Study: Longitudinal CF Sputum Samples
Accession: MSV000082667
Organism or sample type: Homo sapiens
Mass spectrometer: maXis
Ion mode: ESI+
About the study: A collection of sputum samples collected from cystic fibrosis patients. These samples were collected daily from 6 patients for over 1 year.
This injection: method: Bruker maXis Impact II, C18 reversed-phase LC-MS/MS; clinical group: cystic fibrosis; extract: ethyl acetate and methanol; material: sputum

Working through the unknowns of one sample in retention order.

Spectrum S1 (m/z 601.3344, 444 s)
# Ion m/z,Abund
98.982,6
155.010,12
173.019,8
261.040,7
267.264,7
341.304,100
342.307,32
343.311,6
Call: A weak lead: LPI 18:0, C27H53O12P, [M+H]+. (p = 0.66).
Peak assignments: 341.304 C21H41O3+; 155.010 C3H8O5P+

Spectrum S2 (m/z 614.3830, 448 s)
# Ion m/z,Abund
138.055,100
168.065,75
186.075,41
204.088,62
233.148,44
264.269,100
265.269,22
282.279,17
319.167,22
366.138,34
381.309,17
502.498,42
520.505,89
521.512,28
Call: Fragments with one fitting formula: 168.065 C8H10NO3+, 138.055 C7H8NO2+. No confident formula. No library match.

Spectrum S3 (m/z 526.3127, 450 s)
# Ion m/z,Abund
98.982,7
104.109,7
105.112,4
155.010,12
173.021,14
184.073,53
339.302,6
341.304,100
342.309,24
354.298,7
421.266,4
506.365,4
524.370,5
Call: A weak lead: LPS 18:0, C24H48NO9P, [M+H]+. (p = 0.56).
Peak assignments: 354.298 C21H40NO3+ loss of C3H9O6P; 341.304 C21H41O3+ loss of C3H8NO6P; 184.073 C5H15NO4P+; 173.021 C3H10O6P+; 155.010 C3H8O5P+

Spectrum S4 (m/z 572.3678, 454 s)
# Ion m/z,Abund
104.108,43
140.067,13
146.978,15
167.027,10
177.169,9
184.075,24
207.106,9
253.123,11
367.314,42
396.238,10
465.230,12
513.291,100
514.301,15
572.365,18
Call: Composition C28H56NNaO7P+; not identified further.

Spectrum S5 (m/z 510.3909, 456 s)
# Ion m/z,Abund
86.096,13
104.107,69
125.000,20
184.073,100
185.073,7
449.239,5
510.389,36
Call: Probably LPC O-18:0, C26H56NO6P, as [M+H]+. (p = 0.76).
Peak assignments: 510.389 C26H57NO6P+ (precursor); 184.073 C5H15NO4P+; 125.000 C2H6O4P+; 104.107 C5H14NO+; 86.096 C5H12N+

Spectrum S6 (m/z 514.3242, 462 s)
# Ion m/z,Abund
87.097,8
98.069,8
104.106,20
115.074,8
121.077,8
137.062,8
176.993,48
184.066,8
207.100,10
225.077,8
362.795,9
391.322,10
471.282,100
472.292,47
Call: A weak lead: LPE O-20:2, C25H50NO6P, [M+Na]+. A better scan would help confirm this. (p = 0.54).
Peak assignments: 471.282 C23H45NaO6P+ loss of C2H5N; 115.074 C6H11O2+

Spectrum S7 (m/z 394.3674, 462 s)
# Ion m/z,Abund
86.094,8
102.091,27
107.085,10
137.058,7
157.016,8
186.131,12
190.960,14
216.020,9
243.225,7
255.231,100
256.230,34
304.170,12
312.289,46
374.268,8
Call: Best ion formula, uncertain: C25H48NO2+. (p = 0.61).
Peak assignments: 312.289 C19H38NO2+ loss of C6H10; 255.231 C16H31O2+ loss of C9H17N; 137.058 C8H9O2+; 107.085 C8H11+; 102.091 C5H12NO+

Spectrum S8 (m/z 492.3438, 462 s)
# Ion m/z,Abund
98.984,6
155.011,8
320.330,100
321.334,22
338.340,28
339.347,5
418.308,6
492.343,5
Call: Probably LPE O-20:2, C25H50NO6P, as [M+H]+. (p = 0.88).
Peak assignments: 492.343 C25H51NO6P+ (precursor); 418.308 C22H45NO4P+ loss of C3H6O2; 338.340 C22H44NO+ loss of C3H7O5P; 320.330 C22H42N+ loss of C3H9O6P; 155.011 C3H8O5P+; 98.984 H4O4P+

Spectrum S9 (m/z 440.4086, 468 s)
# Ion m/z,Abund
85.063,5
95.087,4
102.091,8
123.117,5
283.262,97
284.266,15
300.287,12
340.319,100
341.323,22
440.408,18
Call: Best ion formula, uncertain: C27H54NO3+. A better scan would help confirm this. (p = 0.70).
Peak assignments: 440.408 C27H54NO3+ (precursor); 340.319 C21H42NO2+ loss of C6H12O; 283.262 C18H35O2+ loss of C9H19NO; 123.117 C9H15+; 102.091 C5H12NO+

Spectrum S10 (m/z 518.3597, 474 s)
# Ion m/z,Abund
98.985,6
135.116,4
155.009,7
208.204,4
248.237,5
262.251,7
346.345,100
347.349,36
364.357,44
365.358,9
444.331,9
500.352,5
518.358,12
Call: C27H53NO6P+; most likely C27H52NO6P as [M+H]+. No structure assigned. Likely class: Glycerophospholipids. (p = 0.89).
Peak assignments: 518.358 C27H53NO6P+ (precursor); 364.357 C24H46NO+ loss of C3H7O5P; 346.345 C24H44N+ loss of C3H9O6P; 248.237 C17H30N+; 155.009 C3H8O5P+; 135.116 C10H15+

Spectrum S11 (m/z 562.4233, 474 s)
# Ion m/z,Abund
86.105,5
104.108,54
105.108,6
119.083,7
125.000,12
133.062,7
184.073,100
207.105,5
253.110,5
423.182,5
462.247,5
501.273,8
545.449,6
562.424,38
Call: C30H61NO6P+; most likely C30H60NO6P as [M+H]+. No structure assigned. Likely class: Glycerophospholipids. A better scan would help confirm this. (p = 0.75).
Peak assignments: 562.424 C30H61NO6P+ (precursor); 184.073 C5H15NO4P+; 125.000 C2H6O4P+; 104.108 C5H14NO+

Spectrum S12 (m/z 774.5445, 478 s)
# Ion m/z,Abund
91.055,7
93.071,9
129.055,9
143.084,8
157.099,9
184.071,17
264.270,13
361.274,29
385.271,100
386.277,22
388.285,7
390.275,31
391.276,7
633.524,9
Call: Best ion formula, uncertain: C45H77NO7P+. Likely class: Glycerophospholipids. A better scan would help confirm this. (p = 0.81).
Peak assignments: 633.524 C43H69O3+ loss of C2H8NO4P; 390.275 C20H41NO4P+; 388.285 C24H38NO3+; 129.055 C6H9O3+

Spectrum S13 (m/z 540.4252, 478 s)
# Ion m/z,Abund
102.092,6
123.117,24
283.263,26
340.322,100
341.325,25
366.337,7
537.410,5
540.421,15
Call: Best ion formula, uncertain: C31H58NO6+. A better scan would help confirm this.

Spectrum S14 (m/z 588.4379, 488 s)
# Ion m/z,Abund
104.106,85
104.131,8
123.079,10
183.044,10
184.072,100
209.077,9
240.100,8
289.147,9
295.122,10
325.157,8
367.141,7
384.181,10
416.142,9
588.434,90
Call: C32H63NO6P+; most likely C32H64NO7P as [M+H-H2O]+. No structure assigned. Likely class: Glycerophospholipids. (p = 0.75).
Peak assignments: 588.434 C32H63NO6P+ (precursor); 240.100 C8H19NO5P+; 184.072 C5H15NO4P+; 183.044 C12H7O2+; 123.079 C8H11O+; 104.106 C5H14NO+

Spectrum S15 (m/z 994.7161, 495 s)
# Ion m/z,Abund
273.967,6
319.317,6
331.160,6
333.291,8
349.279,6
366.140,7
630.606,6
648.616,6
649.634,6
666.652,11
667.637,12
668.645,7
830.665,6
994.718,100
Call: Probably Hex2Cer 42:2;O2, C54H101NO13, as [M+Na]+. Another ion of the same compound would help confirm this. (p = 0.75).
Peak assignments: 994.718 C54H101NNaO13+ (precursor); 830.665 C45H93NNaO10+ loss of C9H8O3; 668.645 C46H84O2+•; 648.616 C44H81NaO+•; 331.160 C12H27O10+; 273.967 C4H4NO13+

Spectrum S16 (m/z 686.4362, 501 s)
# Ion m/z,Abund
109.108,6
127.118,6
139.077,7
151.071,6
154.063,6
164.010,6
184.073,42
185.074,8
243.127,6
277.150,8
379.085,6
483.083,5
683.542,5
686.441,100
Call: A weak lead: PS 30:2, C36H66NO10P, [M+H-H2O]+. (p = 0.58).
Peak assignments: 686.441 C36H65NO9P+ (precursor); 184.073 C5H15NO4P+; 164.010 C4H7NO4P+; 154.063 C4H13NO3P+

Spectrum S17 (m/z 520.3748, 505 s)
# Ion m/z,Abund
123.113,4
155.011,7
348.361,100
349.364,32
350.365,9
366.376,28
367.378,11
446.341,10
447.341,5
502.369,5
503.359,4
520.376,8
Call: Probably LPE O-22:2, C27H54NO6P, as [M+H]+. A better scan would help confirm this. (p = 0.83).
Peak assignments: 520.376 C27H55NO6P+ (precursor); 348.361 C24H46N+ loss of C3H9O6P; 155.011 C3H8O5P+

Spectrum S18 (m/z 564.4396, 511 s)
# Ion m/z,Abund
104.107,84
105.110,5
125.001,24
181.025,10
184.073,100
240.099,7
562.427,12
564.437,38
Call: A weak lead: LPC O-22:1, C30H62NO6P, [M+H]+. (p = 0.92).
Peak assignments: 564.437 C30H63NO6P+ (precursor); 240.099 C8H19NO5P+; 184.073 C5H15NO4P+; 181.025 C5H10O5P+; 104.107 C5H14NO+

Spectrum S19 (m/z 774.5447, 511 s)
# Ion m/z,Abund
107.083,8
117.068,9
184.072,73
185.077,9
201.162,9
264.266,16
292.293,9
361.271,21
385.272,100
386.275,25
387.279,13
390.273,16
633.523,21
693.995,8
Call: Composition C45H77NO7P+; not identified further. Likely class: Glycerophospholipids. A better scan would help confirm this. (p = 0.96).
Peak assignments: 633.523 C43H69O3+ loss of C2H8NO4P; 385.272 C25H37O3+; 201.162 C15H21+; 184.072 C9H12O4+•

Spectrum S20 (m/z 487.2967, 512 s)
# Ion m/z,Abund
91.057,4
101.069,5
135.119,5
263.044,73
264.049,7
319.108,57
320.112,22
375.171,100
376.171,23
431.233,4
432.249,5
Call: C29H44O4P+; most likely C29H43O4P as [M+H]+. No structure assigned. A better scan would help confirm this. (p = 0.82).
Candidates for C29H43O4P [M+H]+, with the chance of each: CC(C)(C)c1cc2c(c(C(C)(C)C)c1)OP(=O)(O)Oc1c(cc(C(C)(C)C)cc1C(C)(C)C)C2: 43%; CC(C)(C)c1ccc2c(C(C)(C)C)c1Cc1c(C(C)(C)C)ccc(c1C(C)(C)C)OP(=O)(O)O2: 3%; COP1(=O)Oc2c(cc(C(C)(C)C)cc2C(C)(C)C)-c2cc(C(C)(C)C)cc(C(C)(C)C)c2O1: 3%; CC(C)(C)c1cc2c(c(C(C)(C)C)c1)Cc1c(cc(C(C)(C)C)cc1C(C)(C)C)OP(=O)(O)O2: 3%; not listed: 48%
Peak assignments: 431.233 C25H36O4P+ loss of C4H8; 375.171 C21H28O4P+ loss of C8H16; 319.108 C17H20O4P+ loss of C12H24

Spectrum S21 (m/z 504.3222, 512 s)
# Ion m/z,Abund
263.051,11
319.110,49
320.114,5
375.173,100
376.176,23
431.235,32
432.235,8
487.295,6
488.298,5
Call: Best ion formula, uncertain: C29H47NO4P+.

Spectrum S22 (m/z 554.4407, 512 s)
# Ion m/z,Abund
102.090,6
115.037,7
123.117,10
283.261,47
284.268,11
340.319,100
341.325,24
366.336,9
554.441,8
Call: Composition C32H60NO6+; not identified further. Likely class: Fatty Acyls. A better scan would help confirm this. (p = 0.90).
Peak assignments: 554.441 C32H60NO6+ (precursor); 366.336 C23H44NO2+ loss of C9H16O4; 340.319 C21H42NO2+; 123.117 C9H15+; 102.090 C5H12NO+

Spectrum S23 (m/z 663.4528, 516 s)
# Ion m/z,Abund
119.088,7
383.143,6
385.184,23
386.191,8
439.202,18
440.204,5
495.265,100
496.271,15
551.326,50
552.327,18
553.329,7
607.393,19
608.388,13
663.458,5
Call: [M+H]+ of C42H63O4P; probably Tris(2,4-di-tert-butylphenyl)phosphate, CC(C)(C)c1ccc(OP(=O)(Oc2ccc(C(C)(C)C)cc2C(C)(C)C)Oc2ccc(C(C)(C)C)cc2C(C)(C)C)c(C(C)(C)C)c1 or a near isomer. Likely class: Organic phosphoric acids and derivatives. (p = 0.72).
Candidates for C42H63O4P [M+H]+, with the chance of each: Tris(2,4-di-tert-butylphenyl)phosphate, CC(C)(C)c1ccc(OP(=O)(Oc2ccc(C(C)(C)C)cc2C(C)(C)C)Oc2ccc(C(C)(C)C)cc2C(C)(C)C)c(C(C)(C)C)c1: 40%; not listed: 60%
Peak assignments: 663.458 C42H64O4P+ (precursor); 551.326 C34H48O4P+ loss of C8H16; 495.265 C30H40O4P+ loss of C12H24; 439.202 C26H32O4P+

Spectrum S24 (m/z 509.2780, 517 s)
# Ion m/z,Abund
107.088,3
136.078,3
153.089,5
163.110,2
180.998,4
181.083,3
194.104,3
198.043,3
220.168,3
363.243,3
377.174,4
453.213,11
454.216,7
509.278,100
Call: Best ion formula, uncertain: C29H43NaO4P+. Another ion of the same compound would help confirm this.

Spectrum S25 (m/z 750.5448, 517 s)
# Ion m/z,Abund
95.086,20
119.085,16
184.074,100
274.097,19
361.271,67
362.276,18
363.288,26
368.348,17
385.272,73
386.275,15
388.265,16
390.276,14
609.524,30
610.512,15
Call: Mass differences fit C2H8NO4P to 609.524. Fragments with one fitting formula: 119.085 C9H11+, 95.086 C7H11+. No confident formula. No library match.

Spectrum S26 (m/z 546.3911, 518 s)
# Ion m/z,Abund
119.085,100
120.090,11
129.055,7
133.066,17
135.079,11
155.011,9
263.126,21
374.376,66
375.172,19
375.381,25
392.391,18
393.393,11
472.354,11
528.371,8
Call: Fragments with one fitting formula: 129.055 C6H9O3+, 119.085 C9H11+. No confident formula. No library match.

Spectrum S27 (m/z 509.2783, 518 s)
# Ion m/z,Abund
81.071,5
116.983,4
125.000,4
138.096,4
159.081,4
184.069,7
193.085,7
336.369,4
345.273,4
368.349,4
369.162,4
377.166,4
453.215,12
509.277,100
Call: Mass differences fit C4H8 to 453.215. No confident formula. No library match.

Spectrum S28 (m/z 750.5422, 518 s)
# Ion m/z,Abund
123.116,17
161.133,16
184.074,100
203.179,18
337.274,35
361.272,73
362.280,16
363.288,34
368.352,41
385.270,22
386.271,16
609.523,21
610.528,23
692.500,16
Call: Best ion formula, uncertain: C43H77NO7P+. (p = 0.58).
Peak assignments: 692.500 C40H71NO6P+ loss of C3H6O; 610.528 C37H73NO3P+ loss of C6H4O4; 609.523 C41H69O3+ loss of C2H8NO4P; 385.270 C18H42O6P+; 368.352 C23H46NO2+; 363.288 C23H39O3+; 362.280 C19H41NO3P+; 361.272 C23H37O3+; 203.179 C15H23+; 161.133 C12H17+; 123.116 C9H15+

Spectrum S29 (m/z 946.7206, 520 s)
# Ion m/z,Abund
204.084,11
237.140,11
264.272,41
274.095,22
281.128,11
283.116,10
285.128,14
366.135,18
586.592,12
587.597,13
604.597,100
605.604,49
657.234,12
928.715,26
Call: Composition C52H100NO13+; not identified further. A better scan would help confirm this.
